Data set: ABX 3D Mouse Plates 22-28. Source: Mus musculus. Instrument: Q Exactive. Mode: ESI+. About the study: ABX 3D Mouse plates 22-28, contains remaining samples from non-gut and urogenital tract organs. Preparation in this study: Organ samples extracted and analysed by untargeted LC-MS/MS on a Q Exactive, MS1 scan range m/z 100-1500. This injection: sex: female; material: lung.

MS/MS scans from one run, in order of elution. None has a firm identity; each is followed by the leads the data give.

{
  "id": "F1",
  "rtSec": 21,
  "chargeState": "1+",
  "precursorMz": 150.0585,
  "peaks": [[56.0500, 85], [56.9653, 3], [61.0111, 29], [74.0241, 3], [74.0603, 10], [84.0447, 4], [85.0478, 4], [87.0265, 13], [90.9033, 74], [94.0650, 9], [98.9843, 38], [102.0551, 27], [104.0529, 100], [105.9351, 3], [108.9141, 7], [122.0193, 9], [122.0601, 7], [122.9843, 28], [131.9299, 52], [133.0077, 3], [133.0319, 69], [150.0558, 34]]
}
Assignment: Likely Methionine, CSCCC(N)C(=O)O (C5H11NO2S, [M+H]+). Likely class: Carboxylic acids and derivatives. (p = 0.83).
Annotated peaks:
- 56.0500 C3H6N+ (loss of C2H6O2S)
- 61.0111 C2H5S+ (loss of C3H7NO2)
- 74.0603 C3H8NO+ (loss of C2H4OS)
- 87.0265 C4H7S+ (loss of CH5NO2)
- 102.0551 C4H8NO2+ (loss of CH4S)
- 104.0529 C4H10NS+ (loss of CH2O2)
- 133.0319 C5H9O2S+ (loss of NH3)
Chance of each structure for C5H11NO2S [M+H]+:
- Methionine, CSCCC(N)C(=O)O (0.83)
- none of these (0.17)

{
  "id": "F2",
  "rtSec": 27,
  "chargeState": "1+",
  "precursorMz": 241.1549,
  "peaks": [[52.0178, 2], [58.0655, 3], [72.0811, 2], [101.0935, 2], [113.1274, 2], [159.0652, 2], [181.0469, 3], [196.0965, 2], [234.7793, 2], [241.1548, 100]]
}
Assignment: Best ion formula, uncertain: C12H21N2O3+. A better scan would help confirm this.

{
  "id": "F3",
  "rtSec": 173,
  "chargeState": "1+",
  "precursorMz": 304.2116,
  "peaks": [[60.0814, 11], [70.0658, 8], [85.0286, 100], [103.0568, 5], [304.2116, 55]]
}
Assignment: C15H30NO5+; most likely C15H29NO5 as [M+H]+. No structure assigned. (p = 0.73).
Annotated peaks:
- 60.0814 C3H10N+
- 70.0658 C4H8N+
- 85.0286 C4H5O2+
- 304.2116 precursor

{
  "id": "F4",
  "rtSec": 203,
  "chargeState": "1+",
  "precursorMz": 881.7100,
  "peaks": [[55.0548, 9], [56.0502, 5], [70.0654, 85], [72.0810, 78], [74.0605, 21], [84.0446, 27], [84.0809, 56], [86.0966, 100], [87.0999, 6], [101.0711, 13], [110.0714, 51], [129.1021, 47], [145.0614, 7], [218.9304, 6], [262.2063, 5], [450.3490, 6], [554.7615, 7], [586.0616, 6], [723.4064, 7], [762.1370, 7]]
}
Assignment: By mass alone: 110.0714 C5H8N3+, 101.0711 C4H9N2O+, 86.0966 C5H12N+, 84.0809 C5H10N+, 84.0446 C4H6NO+, 74.0605 C3H8NO+, 72.0810 C4H10N+, 70.0654 C4H8N+, 56.0502 C3H6N+, 55.0548 C4H7+. Possible markers: 110.0714 (histidine immonium), 86.0966 (leucine or isoleucine immonium), 84.0809 (lysine or pipecolate immonium).

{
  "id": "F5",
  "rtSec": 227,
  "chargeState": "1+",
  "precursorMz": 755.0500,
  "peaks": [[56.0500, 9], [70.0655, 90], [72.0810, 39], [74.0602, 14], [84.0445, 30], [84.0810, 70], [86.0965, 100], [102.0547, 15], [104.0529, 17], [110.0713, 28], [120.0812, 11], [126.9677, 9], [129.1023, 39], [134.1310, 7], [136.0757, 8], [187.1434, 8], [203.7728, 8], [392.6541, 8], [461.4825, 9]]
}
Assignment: By mass alone: 136.0757 C8H10NO+, 129.1023 C6H13N2O+, 120.0812 C8H10N+, 110.0713 C5H8N3+, 102.0547 C4H8NO2+, 86.0965 C5H12N+, 84.0810 C5H10N+, 84.0445 C4H6NO+, 74.0602 C3H8NO+, 72.0810 C4H10N+, 70.0655 C4H8N+, 56.0500 C3H6N+. Possible markers: 110.0713 (histidine immonium), 86.0965 (leucine or isoleucine immonium), 84.0810 (lysine or pipecolate immonium).

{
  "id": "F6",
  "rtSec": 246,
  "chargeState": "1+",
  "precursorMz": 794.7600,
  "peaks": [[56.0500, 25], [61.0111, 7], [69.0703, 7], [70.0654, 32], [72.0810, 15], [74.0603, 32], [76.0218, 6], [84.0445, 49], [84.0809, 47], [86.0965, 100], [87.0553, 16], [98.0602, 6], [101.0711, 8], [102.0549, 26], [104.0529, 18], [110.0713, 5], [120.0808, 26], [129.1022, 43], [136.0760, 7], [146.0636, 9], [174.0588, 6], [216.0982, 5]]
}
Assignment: By mass alone: 136.0760 C8H10NO+, 129.1022 C6H13N2O+, 120.0808 C8H10N+, 110.0713 C5H8N3+, 102.0549 C4H8NO2+, 101.0711 C4H9N2O+, 98.0602 C5H8NO+, 87.0553 C3H7N2O+, 86.0965 C5H12N+, 84.0809 C5H10N+, 84.0445 C4H6NO+, 74.0603 C3H8NO+, 72.0810 C4H10N+, 70.0654 C4H8N+, 69.0703 C5H9+, 56.0500 C3H6N+. Possible markers: 120.0808 (phenylalanine immonium), 86.0965 (leucine or isoleucine immonium), 84.0809 (lysine or pipecolate immonium).

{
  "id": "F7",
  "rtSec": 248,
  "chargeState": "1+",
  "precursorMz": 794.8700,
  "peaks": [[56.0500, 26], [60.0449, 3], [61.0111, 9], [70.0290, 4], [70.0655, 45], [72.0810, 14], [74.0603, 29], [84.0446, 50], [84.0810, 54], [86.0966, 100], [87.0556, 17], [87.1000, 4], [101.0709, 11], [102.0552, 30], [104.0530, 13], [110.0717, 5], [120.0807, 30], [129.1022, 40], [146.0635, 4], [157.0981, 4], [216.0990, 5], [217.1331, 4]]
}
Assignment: By mass alone: 129.1022 C6H13N2O+, 120.0807 C8H10N+, 102.0552 C4H8NO2+, 101.0709 C4H9N2O+, 87.0556 C3H7N2O+, 86.0966 C5H12N+, 84.0810 C5H10N+, 84.0446 C4H6NO+, 74.0603 C3H8NO+, 72.0810 C4H10N+, 70.0655 C4H8N+, 56.0500 C3H6N+. Possible markers: 120.0807 (phenylalanine immonium), 86.0966 (leucine or isoleucine immonium), 84.0810 (lysine or pipecolate immonium).

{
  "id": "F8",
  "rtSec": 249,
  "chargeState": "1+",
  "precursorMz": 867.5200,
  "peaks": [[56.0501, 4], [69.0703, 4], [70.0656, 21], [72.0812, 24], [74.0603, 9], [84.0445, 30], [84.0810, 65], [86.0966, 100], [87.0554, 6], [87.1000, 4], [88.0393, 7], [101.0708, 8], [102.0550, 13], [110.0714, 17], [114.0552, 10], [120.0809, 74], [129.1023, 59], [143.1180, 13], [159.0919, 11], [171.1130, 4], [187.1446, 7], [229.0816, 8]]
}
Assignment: By mass alone: 159.0919 C10H11N2+, 143.1180 C7H15N2O+, 129.1023 C6H13N2O+, 120.0809 C8H10N+, 114.0552 C5H8NO2+, 110.0714 C5H8N3+, 102.0550 C4H8NO2+, 101.0708 C4H9N2O+, 88.0393 C3H6NO2+, 87.0554 C3H7N2O+, 86.0966 C5H12N+, 84.0810 C5H10N+, 84.0445 C4H6NO+, 74.0603 C3H8NO+, 72.0812 C4H10N+, 70.0656 C4H8N+. Possible markers: 120.0809 (phenylalanine immonium), 110.0714 (histidine immonium), 86.0966 (leucine or isoleucine immonium).

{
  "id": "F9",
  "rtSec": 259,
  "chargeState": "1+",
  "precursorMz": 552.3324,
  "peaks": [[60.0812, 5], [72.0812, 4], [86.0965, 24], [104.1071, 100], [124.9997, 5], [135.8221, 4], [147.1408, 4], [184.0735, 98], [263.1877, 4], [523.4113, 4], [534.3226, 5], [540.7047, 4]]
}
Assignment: Tentatively the lipid LPC 18:2;O2 (C26H50NO9P, [M+H]+). (p = 0.91).
Annotated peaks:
- 60.0812 C3H10N+
- 72.0812 C4H10N+
- 86.0965 C5H12N+
- 104.1071 C5H14NO+
- 124.9997 C2H6O4P+
- 184.0735 C5H15NO4P+

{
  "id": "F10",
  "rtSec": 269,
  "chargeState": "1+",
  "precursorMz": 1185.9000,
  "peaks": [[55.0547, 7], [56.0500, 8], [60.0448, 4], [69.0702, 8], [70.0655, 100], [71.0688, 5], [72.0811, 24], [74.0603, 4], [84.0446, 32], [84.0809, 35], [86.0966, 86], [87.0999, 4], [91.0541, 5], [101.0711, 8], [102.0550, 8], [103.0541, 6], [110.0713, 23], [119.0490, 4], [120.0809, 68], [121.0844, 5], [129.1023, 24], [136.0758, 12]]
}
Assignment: By mass alone: 136.0758 C8H10NO+, 129.1023 C6H13N2O+, 120.0809 C8H10N+, 110.0713 C5H8N3+, 103.0541 C8H7+, 102.0550 C4H8NO2+, 101.0711 C4H9N2O+, 86.0966 C5H12N+, 84.0809 C5H10N+, 84.0446 C4H6NO+, 72.0811 C4H10N+, 70.0655 C4H8N+, 69.0702 C5H9+, 56.0500 C3H6N+, 55.0547 C4H7+. Possible markers: 120.0809 (phenylalanine immonium), 110.0713 (histidine immonium), 86.0966 (leucine or isoleucine immonium).

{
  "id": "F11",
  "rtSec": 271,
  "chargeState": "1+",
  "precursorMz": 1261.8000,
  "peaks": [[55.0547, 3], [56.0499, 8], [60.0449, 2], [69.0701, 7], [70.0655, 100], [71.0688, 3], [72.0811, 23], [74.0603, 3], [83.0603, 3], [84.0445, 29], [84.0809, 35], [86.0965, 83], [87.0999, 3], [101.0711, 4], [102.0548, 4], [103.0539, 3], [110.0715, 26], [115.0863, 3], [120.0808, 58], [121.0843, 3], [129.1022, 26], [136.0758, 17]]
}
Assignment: By mass alone: 136.0758 C8H10NO+, 120.0808 C8H10N+, 110.0715 C5H8N3+, 86.0965 C5H12N+, 84.0809 C5H10N+, 84.0445 C4H6NO+, 72.0811 C4H10N+, 70.0655 C4H8N+, 69.0701 C5H9+, 56.0499 C3H6N+. Possible markers: 136.0758 (tyrosine immonium), 120.0808 (phenylalanine immonium), 110.0715 (histidine immonium).

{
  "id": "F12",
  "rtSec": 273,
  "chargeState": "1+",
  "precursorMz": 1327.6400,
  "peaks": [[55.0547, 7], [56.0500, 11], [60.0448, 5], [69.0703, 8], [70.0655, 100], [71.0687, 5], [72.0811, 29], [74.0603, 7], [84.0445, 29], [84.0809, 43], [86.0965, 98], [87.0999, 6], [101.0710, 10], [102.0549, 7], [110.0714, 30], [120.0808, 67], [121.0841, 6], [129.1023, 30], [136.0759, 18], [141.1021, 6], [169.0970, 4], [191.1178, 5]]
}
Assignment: By mass alone: 136.0759 C8H10NO+, 129.1023 C6H13N2O+, 120.0808 C8H10N+, 110.0714 C5H8N3+, 102.0549 C4H8NO2+, 101.0710 C4H9N2O+, 86.0965 C5H12N+, 84.0809 C5H10N+, 84.0445 C4H6NO+, 74.0603 C3H8NO+, 72.0811 C4H10N+, 70.0655 C4H8N+, 69.0703 C5H9+, 60.0448 C2H6NO+, 56.0500 C3H6N+, 55.0547 C4H7+. Possible markers: 136.0759 (tyrosine immonium), 120.0808 (phenylalanine immonium), 110.0714 (histidine immonium).

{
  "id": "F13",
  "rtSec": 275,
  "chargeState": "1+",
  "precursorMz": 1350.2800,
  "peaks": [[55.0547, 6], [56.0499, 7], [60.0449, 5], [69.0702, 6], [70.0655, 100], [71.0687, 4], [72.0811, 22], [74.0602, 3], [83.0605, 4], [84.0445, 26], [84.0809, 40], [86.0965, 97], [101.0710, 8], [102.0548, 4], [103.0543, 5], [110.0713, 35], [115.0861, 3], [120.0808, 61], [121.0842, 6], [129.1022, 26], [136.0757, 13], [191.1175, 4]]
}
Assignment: By mass alone: 136.0757 C8H10NO+, 120.0808 C8H10N+, 110.0713 C5H8N3+, 101.0710 C4H9N2O+, 86.0965 C5H12N+, 84.0809 C5H10N+, 84.0445 C4H6NO+, 72.0811 C4H10N+, 70.0655 C4H8N+, 69.0702 C5H9+, 60.0449 C2H6NO+, 56.0499 C3H6N+, 55.0547 C4H7+. Possible markers: 120.0808 (phenylalanine immonium), 110.0713 (histidine immonium), 86.0965 (leucine or isoleucine immonium).

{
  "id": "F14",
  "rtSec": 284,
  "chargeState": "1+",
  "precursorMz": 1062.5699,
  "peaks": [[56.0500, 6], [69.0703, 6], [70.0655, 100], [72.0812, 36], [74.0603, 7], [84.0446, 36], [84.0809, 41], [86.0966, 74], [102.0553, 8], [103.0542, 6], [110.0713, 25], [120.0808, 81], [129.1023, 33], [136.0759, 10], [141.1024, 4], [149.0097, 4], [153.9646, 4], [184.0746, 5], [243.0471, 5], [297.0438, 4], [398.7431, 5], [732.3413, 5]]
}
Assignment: By mass alone: 136.0759 C8H10NO+, 129.1023 C6H13N2O+, 120.0808 C8H10N+, 110.0713 C5H8N3+, 103.0542 C8H7+, 102.0553 C4H8NO2+, 86.0966 C5H12N+, 84.0809 C5H10N+, 84.0446 C4H6NO+, 74.0603 C3H8NO+, 72.0812 C4H10N+, 70.0655 C4H8N+, 69.0703 C5H9+, 56.0500 C3H6N+. Possible markers: 120.0808 (phenylalanine immonium), 110.0713 (histidine immonium), 84.0809 (lysine or pipecolate immonium).

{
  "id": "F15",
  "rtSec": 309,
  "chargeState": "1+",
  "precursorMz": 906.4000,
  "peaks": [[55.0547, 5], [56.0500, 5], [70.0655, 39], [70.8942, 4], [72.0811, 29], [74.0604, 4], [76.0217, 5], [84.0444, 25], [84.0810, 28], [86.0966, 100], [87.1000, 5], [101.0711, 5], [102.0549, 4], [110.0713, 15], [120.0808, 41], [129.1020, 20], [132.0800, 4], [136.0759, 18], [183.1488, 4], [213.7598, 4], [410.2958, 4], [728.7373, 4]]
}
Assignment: By mass alone: 136.0759 C8H10NO+, 120.0808 C8H10N+, 110.0713 C5H8N3+, 86.0966 C5H12N+, 84.0810 C5H10N+, 84.0444 C4H6NO+, 72.0811 C4H10N+, 70.0655 C4H8N+, 55.0547 C4H7+. Possible markers: 136.0759 (tyrosine immonium), 120.0808 (phenylalanine immonium), 86.0966 (leucine or isoleucine immonium).

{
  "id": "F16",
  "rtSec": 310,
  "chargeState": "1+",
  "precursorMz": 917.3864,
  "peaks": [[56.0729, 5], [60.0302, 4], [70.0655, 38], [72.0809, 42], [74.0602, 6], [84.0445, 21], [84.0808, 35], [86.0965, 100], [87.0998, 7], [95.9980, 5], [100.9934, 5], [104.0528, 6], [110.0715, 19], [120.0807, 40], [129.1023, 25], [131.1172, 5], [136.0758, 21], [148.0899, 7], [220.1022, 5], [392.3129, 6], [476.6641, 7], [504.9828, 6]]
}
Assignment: By mass alone: 136.0758 C8H10NO+, 129.1023 C6H13N2O+, 120.0807 C8H10N+, 110.0715 C5H8N3+, 86.0965 C5H12N+, 84.0808 C5H10N+, 84.0445 C4H6NO+, 74.0602 C3H8NO+, 72.0809 C4H10N+, 70.0655 C4H8N+. Possible markers: 136.0758 (tyrosine immonium), 120.0807 (phenylalanine immonium), 110.0715 (histidine immonium).

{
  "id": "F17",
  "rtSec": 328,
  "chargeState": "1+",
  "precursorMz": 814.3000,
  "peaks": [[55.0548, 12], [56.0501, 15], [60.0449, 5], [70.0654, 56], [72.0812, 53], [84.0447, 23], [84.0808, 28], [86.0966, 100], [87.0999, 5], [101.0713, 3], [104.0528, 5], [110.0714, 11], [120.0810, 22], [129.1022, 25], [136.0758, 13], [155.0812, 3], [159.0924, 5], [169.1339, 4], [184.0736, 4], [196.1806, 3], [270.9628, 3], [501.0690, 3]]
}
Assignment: By mass alone: 159.0924 C10H11N2+, 136.0758 C8H10NO+, 129.1022 C6H13N2O+, 120.0810 C8H10N+, 110.0714 C5H8N3+, 86.0966 C5H12N+, 84.0808 C5H10N+, 84.0447 C4H6NO+, 72.0812 C4H10N+, 70.0654 C4H8N+, 60.0449 C2H6NO+, 56.0501 C3H6N+, 55.0548 C4H7+. Possible markers: 120.0810 (phenylalanine immonium), 84.0808 (lysine or pipecolate immonium), 84.0447 (glutamate or glutamine fragment).

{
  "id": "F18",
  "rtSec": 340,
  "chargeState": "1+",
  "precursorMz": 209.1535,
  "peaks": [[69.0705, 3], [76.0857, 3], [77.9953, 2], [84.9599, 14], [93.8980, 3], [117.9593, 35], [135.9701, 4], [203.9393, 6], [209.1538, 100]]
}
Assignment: Best ion formula, uncertain: C13H21O2+. A better scan would help confirm this.

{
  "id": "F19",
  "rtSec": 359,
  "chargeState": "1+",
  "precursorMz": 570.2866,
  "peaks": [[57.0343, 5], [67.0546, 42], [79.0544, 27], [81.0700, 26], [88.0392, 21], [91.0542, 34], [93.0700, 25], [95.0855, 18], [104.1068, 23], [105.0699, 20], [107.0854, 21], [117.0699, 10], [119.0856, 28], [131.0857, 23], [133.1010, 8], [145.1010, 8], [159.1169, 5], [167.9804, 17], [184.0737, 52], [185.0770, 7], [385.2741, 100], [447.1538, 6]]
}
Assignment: Ranked ion formulas (unconfirmed): C35H40NO6+, score 0.12. By mass alone: 159.1169 C12H15+, 145.1010 C11H13+, 133.1010 C10H13+, 131.0857 C10H11+, 119.0856 C9H11+, 117.0699 C9H9+, 107.0854 C8H11+, 105.0699 C8H9+, 104.1068 C5H14NO+, 95.0855 C7H11+, 93.0700 C7H9+, 91.0542 C7H7+, 88.0392 C3H6NO2+, 81.0700 C6H9+, 79.0544 C6H7+, 67.0546 C5H7+, 57.0343 C3H5O+. Possible markers: 104.1068 (choline), 91.0542 (benzyl or tropylium).

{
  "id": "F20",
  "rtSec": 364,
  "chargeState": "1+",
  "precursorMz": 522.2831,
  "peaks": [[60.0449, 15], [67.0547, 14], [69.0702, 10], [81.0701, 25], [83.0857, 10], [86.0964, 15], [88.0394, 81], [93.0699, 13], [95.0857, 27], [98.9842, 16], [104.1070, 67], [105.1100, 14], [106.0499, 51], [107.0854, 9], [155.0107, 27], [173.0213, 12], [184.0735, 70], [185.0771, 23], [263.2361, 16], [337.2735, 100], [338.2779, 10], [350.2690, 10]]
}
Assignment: Tentatively the lipid LPS 18:2 (C24H44NO9P, [M+H]+). (p = 0.70).
Annotated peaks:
- 60.0449 C2H6NO+
- 67.0547 C5H7+
- 69.0702 C5H9+
- 81.0701 C6H9+
- 83.0857 C6H11+
- 86.0964 C5H12N+
- 88.0394 C3H6NO2+
- 93.0699 C7H9+
- 95.0857 C7H11+
- 98.9842 H4O4P+
- 104.1070 C5H14NO+
- 106.0499 C3H8NO3+
- 107.0854 C8H11+
- 155.0107 C3H8O5P+
- 173.0213 C3H10O6P+
- 184.0735 C5H15NO4P+
- 263.2361 C18H31O+
- 337.2735 C21H37O3+
- 350.2690 C21H36NO3+

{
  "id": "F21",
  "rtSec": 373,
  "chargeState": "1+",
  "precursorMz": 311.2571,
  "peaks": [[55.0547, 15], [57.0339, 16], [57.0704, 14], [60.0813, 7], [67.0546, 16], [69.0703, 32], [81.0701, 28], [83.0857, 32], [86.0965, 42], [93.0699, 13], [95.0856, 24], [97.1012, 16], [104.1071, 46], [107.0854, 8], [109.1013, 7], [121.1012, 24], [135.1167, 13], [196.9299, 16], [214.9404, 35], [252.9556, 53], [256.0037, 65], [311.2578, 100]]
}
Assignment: By mass alone: 135.1167 C10H15+, 121.1012 C9H13+, 109.1013 C8H13+, 107.0854 C8H11+, 104.1071 C5H14NO+, 97.1012 C7H13+, 95.0856 C7H11+, 93.0699 C7H9+, 86.0965 C5H12N+, 83.0857 C6H11+, 81.0701 C6H9+, 69.0703 C5H9+, 67.0546 C5H7+, 60.0813 C3H10N+, 57.0704 C4H9+, 57.0339 C3H5O+, 55.0547 C4H7+. Possible markers: 104.1071 (choline).

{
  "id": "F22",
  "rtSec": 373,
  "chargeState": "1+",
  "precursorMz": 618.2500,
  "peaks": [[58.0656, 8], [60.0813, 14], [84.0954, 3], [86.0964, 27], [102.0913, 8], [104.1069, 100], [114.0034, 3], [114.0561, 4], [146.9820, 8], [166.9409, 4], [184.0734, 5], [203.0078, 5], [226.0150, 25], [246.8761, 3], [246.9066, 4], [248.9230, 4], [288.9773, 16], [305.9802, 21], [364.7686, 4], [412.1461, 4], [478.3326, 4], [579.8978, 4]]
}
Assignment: By mass alone: 104.1069 C5H14NO+, 102.0913 C5H12NO+, 86.0964 C5H12N+, 60.0813 C3H10N+, 58.0656 C3H8N+. Possible markers: 104.1069 (choline).
